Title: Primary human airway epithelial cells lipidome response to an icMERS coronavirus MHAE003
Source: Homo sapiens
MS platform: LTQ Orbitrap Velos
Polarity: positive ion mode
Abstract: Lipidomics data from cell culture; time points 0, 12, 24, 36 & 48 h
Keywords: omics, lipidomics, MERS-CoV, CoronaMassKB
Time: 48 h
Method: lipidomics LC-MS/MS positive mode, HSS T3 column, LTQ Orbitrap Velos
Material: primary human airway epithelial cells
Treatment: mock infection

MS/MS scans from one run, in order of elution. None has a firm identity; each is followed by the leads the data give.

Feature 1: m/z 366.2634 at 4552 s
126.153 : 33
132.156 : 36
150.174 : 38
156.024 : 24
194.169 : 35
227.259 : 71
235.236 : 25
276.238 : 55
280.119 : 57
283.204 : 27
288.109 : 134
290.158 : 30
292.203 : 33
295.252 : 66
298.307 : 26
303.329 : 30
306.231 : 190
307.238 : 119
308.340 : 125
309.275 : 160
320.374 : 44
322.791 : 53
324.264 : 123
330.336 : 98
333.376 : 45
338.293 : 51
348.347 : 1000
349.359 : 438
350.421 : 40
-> Best ion formula, uncertain: C21H36NO4+. A better scan would help confirm this. Some main peaks are unassigned, so the spectrum may be mixed.

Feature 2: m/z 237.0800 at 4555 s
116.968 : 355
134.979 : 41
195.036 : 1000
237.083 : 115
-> Probably not a sample metabolite as such: calcium adduct ion, CaC8H21O3S+.

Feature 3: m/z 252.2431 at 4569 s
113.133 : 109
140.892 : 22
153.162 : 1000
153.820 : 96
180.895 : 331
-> Ion formula C15H30N3+; adduct and structure open. A better scan would help confirm this. Some main peaks are unassigned, so the spectrum may be mixed.

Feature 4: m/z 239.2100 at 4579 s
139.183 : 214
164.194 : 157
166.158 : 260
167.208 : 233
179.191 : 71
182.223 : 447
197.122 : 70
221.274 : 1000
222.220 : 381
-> Ion formula C14H27N2O+; adduct and structure open. A better scan would help confirm this. Some main peaks are unassigned, so the spectrum may be mixed.

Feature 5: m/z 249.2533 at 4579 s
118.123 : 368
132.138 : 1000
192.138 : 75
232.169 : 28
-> By mass alone: 132.138 C7H18NO+, 118.123 C6H16NO+. No formula scored well. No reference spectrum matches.

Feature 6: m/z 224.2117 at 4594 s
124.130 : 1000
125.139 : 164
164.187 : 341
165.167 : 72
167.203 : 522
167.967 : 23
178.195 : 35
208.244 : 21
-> Ion formula C13H26N3+; adduct and structure open. A better scan would help confirm this. Some main peaks are unassigned, so the spectrum may be mixed.

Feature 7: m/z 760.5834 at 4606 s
184.112 : 1000 C13H14N+
281.183 : 44
283.099 : 38
356.437 : 22
431.339 : 40
496.592 : 25
503.345 : 27
504.376 : 50
505.310 : 52
524.792 : 27
547.656 : 33
606.838 : 21
619.700 : 25
700.225 : 20
700.909 : 25
702.097 : 22
702.828 : 216
742.186 : 81
743.053 : 168
743.996 : 45
-> Tentatively the lipid PC 34:1 (C42H82NO8P, [M+H]+).

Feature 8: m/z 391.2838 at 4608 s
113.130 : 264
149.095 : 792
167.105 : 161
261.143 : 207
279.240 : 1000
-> Best ion formula, uncertain: C24H39O4+. A better scan would help confirm this. Some main peaks are unassigned, so the spectrum may be mixed.

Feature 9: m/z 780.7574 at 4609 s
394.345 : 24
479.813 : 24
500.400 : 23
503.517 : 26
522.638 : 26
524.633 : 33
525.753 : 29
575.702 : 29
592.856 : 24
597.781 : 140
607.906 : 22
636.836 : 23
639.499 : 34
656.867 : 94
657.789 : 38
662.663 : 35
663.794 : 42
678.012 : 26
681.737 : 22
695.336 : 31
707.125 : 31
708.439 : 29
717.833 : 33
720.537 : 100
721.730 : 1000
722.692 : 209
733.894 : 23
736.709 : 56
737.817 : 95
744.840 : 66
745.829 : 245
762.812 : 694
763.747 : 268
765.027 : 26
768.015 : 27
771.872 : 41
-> Best ion formula, uncertain: C53H98NO2+. A better scan would help confirm this. Some main peaks are unassigned, so the spectrum may be mixed.

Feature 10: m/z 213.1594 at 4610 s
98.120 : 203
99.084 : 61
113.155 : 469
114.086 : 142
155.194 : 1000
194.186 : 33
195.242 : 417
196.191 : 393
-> Best ion formula, uncertain: C11H21N2O2+. A better scan would help confirm this. Some main peaks are unassigned, so the spectrum may be mixed.

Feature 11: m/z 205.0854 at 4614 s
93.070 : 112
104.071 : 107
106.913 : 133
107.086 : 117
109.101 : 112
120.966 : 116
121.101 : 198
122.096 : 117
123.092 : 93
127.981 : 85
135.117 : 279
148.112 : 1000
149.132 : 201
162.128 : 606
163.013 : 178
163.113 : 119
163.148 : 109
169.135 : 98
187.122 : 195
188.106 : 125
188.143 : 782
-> Best ion formula, uncertain: C12H13O3+. This spectrum alone may not be enough to confirm it.

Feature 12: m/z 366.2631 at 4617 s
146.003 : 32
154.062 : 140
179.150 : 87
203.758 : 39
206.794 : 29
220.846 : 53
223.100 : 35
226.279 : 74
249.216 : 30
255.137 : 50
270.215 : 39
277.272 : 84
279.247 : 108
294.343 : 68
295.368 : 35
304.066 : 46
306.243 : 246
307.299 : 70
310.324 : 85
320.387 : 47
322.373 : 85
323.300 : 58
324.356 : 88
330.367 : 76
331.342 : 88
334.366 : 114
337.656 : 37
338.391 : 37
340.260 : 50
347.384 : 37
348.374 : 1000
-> Best ion formula, uncertain: C21H36NO4+. A better scan would help confirm this.

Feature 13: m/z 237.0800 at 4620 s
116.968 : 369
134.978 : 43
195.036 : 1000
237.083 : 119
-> Probably not a sample metabolite as such: calcium adduct ion, CaC8H21O3S+.

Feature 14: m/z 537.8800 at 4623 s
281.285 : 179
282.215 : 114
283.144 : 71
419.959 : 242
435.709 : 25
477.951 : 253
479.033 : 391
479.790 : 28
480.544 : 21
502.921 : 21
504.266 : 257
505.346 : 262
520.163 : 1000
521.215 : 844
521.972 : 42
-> Reads as inorganic or metal-containing ion. A better scan would help confirm this.

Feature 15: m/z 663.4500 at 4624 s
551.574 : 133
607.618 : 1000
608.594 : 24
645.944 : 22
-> Ion formula C42H64O4P+; adduct and structure open. A better scan would help confirm this. Some main peaks are unassigned, so the spectrum may be mixed.
